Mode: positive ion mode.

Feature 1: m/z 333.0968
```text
(147.044 10000) (C9H7O2+)
(183.065 2255) (C9H11O4+)
(177.055 1666) (C10H9O3+)
(173.060 1094) (C11H9O2+)
(119.049 847) (C8H7O+)
(143.049 585) (C10H7O+)
(149.060 559) (C9H9O2+)
(155.070 493) (C8H11O3+)
(169.050 426) (C8H9O4+)
```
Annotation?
C17H17O7+; most likely C17H16O7 as [M+H]+. No structure assigned. Confidence 0.85. It comes off at 9.5 min.

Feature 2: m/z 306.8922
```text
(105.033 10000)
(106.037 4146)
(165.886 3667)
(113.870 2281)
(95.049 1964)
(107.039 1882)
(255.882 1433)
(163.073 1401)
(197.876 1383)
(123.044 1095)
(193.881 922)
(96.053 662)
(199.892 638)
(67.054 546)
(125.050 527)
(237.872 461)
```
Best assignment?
Fragments with one fitting formula: 95.049 C6H7O+, 67.054 C5H7+. It comes off at 9.5 min.

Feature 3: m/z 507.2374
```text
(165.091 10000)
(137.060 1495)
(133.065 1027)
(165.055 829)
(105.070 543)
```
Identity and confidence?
Fragments with one fitting formula: 165.091 C10H13O2+, 137.060 C8H9O2+, 105.070 C8H9+. It comes off at 9.5 min.

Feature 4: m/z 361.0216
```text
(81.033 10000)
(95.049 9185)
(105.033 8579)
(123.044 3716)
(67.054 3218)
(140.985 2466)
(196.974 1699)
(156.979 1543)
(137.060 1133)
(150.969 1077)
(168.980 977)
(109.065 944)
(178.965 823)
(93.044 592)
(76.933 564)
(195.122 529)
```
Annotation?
Fragments with one fitting formula: 137.060 C8H9O2+, 123.044 C7H7O2+, 109.065 C7H9O+, 95.049 C6H7O+, 81.033 C5H5O+, 67.054 C5H7+. It comes off at 9.5 min.

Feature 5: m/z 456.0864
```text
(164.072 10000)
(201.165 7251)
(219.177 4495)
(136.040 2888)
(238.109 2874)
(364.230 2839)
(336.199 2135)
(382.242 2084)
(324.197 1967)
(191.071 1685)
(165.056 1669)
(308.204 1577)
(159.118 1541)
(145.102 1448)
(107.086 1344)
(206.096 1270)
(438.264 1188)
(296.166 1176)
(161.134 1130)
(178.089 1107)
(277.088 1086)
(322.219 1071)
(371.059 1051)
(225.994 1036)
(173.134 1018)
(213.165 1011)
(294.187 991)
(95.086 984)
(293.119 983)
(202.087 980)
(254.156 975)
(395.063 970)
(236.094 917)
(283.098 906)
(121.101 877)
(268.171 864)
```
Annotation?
Fragments with one fitting formula: 121.101 C9H13+, 107.086 C8H11+, 95.086 C7H11+. It comes off at 9.6 min.

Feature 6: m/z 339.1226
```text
(69.033 10000) (C4H5O+)
(151.075 2563) (C9H11O2+)
(135.044 1681) (C8H7O2+)
(137.060 1609) (C8H9O2+)
(211.076 1532) (C14H11O2+)
(241.085 1357) (C15H13O3+)
(239.070 1027) (C15H11O3+)
(270.090 922)
(269.082 786) (C16H13O4+)
(149.060 752) (C9H9O2+)
(229.087 737)
(255.066 661) (C15H11O4+)
(111.044 629) (C6H7O2+)
(297.075 570) (C17H13O5+)
(213.054 543) (C13H9O3+)
(175.075 526) (C11H11O2+)
(173.061 504) (C11H9O2+)
(181.066 469)
(271.096 461) (C16H15O4+)
(153.070 456) (C12H9+)
(131.049 438) (C9H7O+)
```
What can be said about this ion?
C20H19O5+; most likely C20H18O5 as [M+H]+. No structure assigned. Confidence 0.75. It comes off at 9.6 min.

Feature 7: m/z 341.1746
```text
(165.091 10000) (C10H13O2+)
(137.060 8276) (C8H9O2+)
(165.055 4851) (C9H9O3+)
(133.028 3948) (C8H5O2+)
(133.065 3167) (C9H9O+)
(177.055 2466) (C10H9O3+)
(151.076 2031) (C9H11O2+)
(105.070 1814) (C8H9+)
(163.075 1760) (C10H11O2+)
(164.079 1616)
(153.055 1426) (C8H9O3+)
(147.044 1270) (C9H7O2+)
(240.233 1124)
(119.049 878) (C8H7O+)
(137.023 769) (C7H5O3+)
(131.050 762) (C9H7O+)
(177.091 743) (C11H13O2+)
(178.062 681)
(189.088 674)
(135.044 623) (C8H7O2+)
(109.065 617) (C7H9O+)
(155.034 588) (C7H7O4+)
(91.054 576) (C7H7+)
(171.081 576) (C12H11O+)
(134.032 496)
(145.065 468) (C10H9O+)
(159.081 461)
(175.077 439)
(166.059 435)
(146.073 432)
(187.076 426) (C12H11O2+)
(162.068 424)
(107.049 420) (C7H7O+)
(178.094 408)
(191.107 407) (C12H15O2+)
```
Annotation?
C21H25O4+; most likely C21H24O4 as [M+H]+. No structure assigned. Confidence 0.90. It comes off at 9.8 min.

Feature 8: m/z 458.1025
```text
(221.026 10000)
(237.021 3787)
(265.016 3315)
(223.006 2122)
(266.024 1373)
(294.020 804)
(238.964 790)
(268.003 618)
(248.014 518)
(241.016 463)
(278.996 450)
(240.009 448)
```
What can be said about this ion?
Tentative formulas, best first: C21H20N3O7S+ (95% of fragment height). It comes off at 9.8 min.

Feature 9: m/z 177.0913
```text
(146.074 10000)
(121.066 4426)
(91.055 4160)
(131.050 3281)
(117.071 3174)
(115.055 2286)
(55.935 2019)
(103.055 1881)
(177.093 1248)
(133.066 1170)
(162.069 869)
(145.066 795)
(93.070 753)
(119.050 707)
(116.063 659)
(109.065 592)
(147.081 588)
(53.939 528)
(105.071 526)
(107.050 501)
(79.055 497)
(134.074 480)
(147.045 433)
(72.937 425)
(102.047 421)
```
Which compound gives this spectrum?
The ion is C11H13O2+. Possibly formed in the source. It comes off at 9.9 min.

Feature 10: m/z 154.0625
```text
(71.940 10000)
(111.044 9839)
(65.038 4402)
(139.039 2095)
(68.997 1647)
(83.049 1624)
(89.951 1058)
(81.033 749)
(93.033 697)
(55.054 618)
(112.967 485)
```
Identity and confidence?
Fragments with one fitting formula: 139.039 C7H7O3+, 111.044 C6H7O2+, 93.033 C6H5O+, 83.049 C5H7O+, 81.033 C5H5O+, 65.038 C5H5+, 55.054 C4H7+. It comes off at 10.0 min.

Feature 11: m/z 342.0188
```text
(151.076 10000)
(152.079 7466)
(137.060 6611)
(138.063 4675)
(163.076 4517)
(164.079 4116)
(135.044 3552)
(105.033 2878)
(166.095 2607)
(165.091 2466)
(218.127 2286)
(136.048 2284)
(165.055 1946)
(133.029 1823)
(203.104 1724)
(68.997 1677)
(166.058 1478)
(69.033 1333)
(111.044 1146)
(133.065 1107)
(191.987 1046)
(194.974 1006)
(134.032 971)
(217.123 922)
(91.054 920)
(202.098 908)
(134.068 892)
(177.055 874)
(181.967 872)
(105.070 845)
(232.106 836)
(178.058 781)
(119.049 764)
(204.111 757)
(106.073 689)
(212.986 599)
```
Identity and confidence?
Fragments with one fitting formula: 137.060 C8H9O2+, 111.044 C6H7O2+, 105.070 C8H9+, 91.054 C7H7+, 69.033 C4H5O+. It comes off at 10.1 min.

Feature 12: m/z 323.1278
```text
(205.101 10000) (C16H13+)
(282.089 9858) (C17H14O4+•)
(233.097 9600) (C17H13O+)
(135.044 9399) (C8H7O2+)
(263.107 5005) (C18H15O2+)
(137.060 4897) (C8H9O2+)
(111.044 3289) (C6H7O2+)
(190.078 3271) (C15H10+•)
(218.073 3147) (C16H10O+•)
(254.094 3003) (C16H14O3+•)
(239.071 2810) (C15H11O3+)
(223.076 2783) (C15H11O2+)
(213.091 2717) (C14H13O2+)
(85.028 2612) (C4H5O2+)
(250.099 2498) (C17H14O2+•)
(183.081 2483) (C13H11O+)
(267.066 2373)
(173.097 2339) (C12H13O+)
(149.060 2279) (C9H9O2+)
(265.123 2269) (C18H17O2+)
(141.070 2172) (C11H9+)
(250.063 2151)
(237.091 2134) (C16H13O2+)
(253.087 2023) (C16H13O3+)
(222.104 1985) (C16H14O+•)
(173.060 1699) (C11H9O2+)
(237.128 1637) (C17H17O+)
(235.076 1616) (C16H11O2+)
(155.085 1552) (C12H11+)
(249.092 1520) (C17H13O2+)
(293.081 1500) (C18H13O4+)
(224.084 1455) (C15H12O2+•)
(59.049 1426) (C3H7O+)
(261.092 1407)
(169.065 1389) (C12H9O+)
(265.087 1385) (C17H13O3+)
```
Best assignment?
Tentatively Burchellin, C=CCC12C=C(OC)C(=O)C=C1OC(c1ccc3c(c1)OCO3)C2C or a related isomer (C20H20O5, [M+H-H2O]+). Confidence 0.50. It comes off at 10.1 min.
Candidates for C20H20O5 [M+H-H2O]+, with the chance of each: 5% Burchellin, C=CCC12C=C(OC)C(=O)C=C1OC(c1ccc3c(c1)OCO3)C2C; 5% C=CCC12C(=O)C=C(OC)C(=O)C1C(c1ccc3c(c1)OCO3)C2C; 5% C=CCC1(OC)C=C2C(=CC1=O)OC(c1ccc3c(c1)OCO3)C2C; 4% piperkadsin C, C=CCC1=CC2=C(OC)C(C1=O)C2(C)C(O)c1ccc2c(c1)OCO2; 3% Denudadione C, C=CCC12C=C(OC)C(=O)C(C1=O)C(c1ccc3c(c1)OCO3)C2C; 78% other

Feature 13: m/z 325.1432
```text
(284.105 10000) (C17H16O4+•)
(269.081 4875) (C16H13O4+)
(159.081 4226) (C11H11O+)
(213.091 1952) (C14H13O2+)
(187.076 1921) (C12H11O2+)
(151.076 1654) (C9H11O2+)
(147.044 1359) (C9H7O2+)
(178.099 1299) (C11H14O2+•)
(297.149 1285) (C19H21O3+)
(241.086 1262) (C15H13O3+)
(163.075 1235) (C10H11O2+)
(131.086 963) (C10H11+)
(165.055 879) (C9H9O3+)
(255.138 703) (C17H19O2+)
(294.126 606)
(91.054 603) (C7H7+)
(146.073 568)
(121.065 526) (C8H9O+)
(161.060 506) (C10H9O2+)
(107.049 505) (C7H7O+)
(145.065 492) (C10H9O+)
(141.070 461) (C11H9+)
(225.091 449) (C15H13O2+)
(310.120 442)
(148.052 438)
(223.112 435) (C16H15O+)
(224.120 429)
(131.049 427) (C9H7O+)
(119.049 423) (C8H7O+)
(177.091 422) (C11H13O2+)
(162.068 415)
(240.115 411)
(117.070 404) (C9H9+)
```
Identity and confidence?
C20H21O4+; most likely C20H20O4 as [M+H]+. No structure assigned. Confidence 0.78. It comes off at 10.2 min.

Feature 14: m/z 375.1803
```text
(165.055 10000) (C9H9O3+)
(151.075 8027) (C9H11O2+)
(229.123 4009) (C15H17O2+)
(177.091 2642) (C11H13O2+)
(93.070 2023) (C7H9+)
(137.060 1991) (C8H9O2+)
(189.091 1920) (C12H13O2+)
(165.091 1852) (C10H13O2+)
(255.138 1786) (C17H19O2+)
(107.085 1648) (C8H11+)
(203.107 1532) (C13H15O2+)
(159.080 1454) (C11H11O+)
(240.115 1331)
(139.075 1298) (C8H11O2+)
(179.107 1276) (C11H15O2+)
(297.149 1237) (C19H21O3+)
(191.107 1224) (C12H15O2+)
(109.065 1208) (C7H9O+)
(131.085 1207) (C10H11+)
(91.054 1149) (C7H7+)
(95.049 1105) (C6H7O+)
(214.099 1103) (C14H14O2+•)
(269.155 1060)
(209.118 1006) (C12H17O3+)
(241.124 975)
(205.086 953) (C12H13O3+)
(257.118 910) (C16H17O3+)
(217.123 892)
(121.065 847) (C8H9O+)
(79.054 840) (C6H7+)
(255.102 839) (C16H15O3+)
(105.070 829) (C8H9+)
(149.096 826) (C10H13O+)
(123.080 752) (C8H11O+)
(215.108 732)
(193.086 719) (C11H13O3+)
```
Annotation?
C21H27O6+; most likely C21H26O6 as [M+H]+. No structure assigned. Confidence 0.82. It comes off at 10.2 min.

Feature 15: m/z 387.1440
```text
(137.060 10000) (C8H9O2+)
(175.076 9111) (C11H11O2+)
(203.107 8960) (C13H15O2+)
(163.076 8359) (C10H11O2+)
(151.076 8091) (C9H11O2+)
(171.081 6689) (C12H11O+)
(295.097 5117) (C18H15O4+)
(188.083 4622) (C12H12O2+•)
(131.049 4272) (C9H7O+)
(143.086 3838) (C11H11+)
(267.103 3420)
(103.054 3281) (C8H7+)
(165.091 2703) (C10H13O2+)
(299.129 2406)
(175.112 2308) (C12H15O+)
(151.039 2197) (C8H7O3+)
(254.058 2146)
(177.091 2050) (C11H13O2+)
(149.023 2026) (C8H5O3+)
(107.049 2017) (C7H7O+)
(239.108 2002)
(235.076 1787)
(133.065 1584) (C9H9O+)
(237.092 1564)
(281.118 1530)
(165.055 1421) (C9H9O3+)
(272.069 1367)
(189.092 1357) (C12H13O2+)
(105.070 1256) (C8H9+)
(175.039 1237) (C10H7O3+)
(265.086 1236) (C17H13O3+)
(209.096 1232) (C15H13O+)
(181.086 1218) (C10H13O3+)
(161.060 1199) (C10H9O2+)
(91.054 1195) (C7H7+)
(93.070 1163) (C7H9+)
```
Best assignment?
C21H23O7+; most likely C21H22O7 as [M+H]+. No structure assigned. Confidence 0.79. It comes off at 10.2 min.

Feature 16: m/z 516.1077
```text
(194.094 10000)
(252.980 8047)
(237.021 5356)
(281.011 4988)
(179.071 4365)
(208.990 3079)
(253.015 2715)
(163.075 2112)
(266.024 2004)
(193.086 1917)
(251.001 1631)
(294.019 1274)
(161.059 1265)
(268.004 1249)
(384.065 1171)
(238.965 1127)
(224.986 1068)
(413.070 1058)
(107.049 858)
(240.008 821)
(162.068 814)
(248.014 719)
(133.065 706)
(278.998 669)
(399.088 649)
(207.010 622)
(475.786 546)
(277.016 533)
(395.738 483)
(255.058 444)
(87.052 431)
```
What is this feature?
Precursor loses C5H8O4 to 384.065. Fragments with one fitting formula: 107.049 C7H7O+. Tentative formulas, best first: C23H22N3O9S+ (97% of fragment height). It comes off at 10.3 min.

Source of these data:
Sample origin: Piper
Mass spectrometer: Orbitrap ID-X
Preparation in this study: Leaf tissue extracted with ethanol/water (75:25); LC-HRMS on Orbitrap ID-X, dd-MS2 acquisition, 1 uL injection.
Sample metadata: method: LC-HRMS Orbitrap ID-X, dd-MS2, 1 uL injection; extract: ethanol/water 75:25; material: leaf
Study: Piper Plants LC-HRMS Screening
Tags: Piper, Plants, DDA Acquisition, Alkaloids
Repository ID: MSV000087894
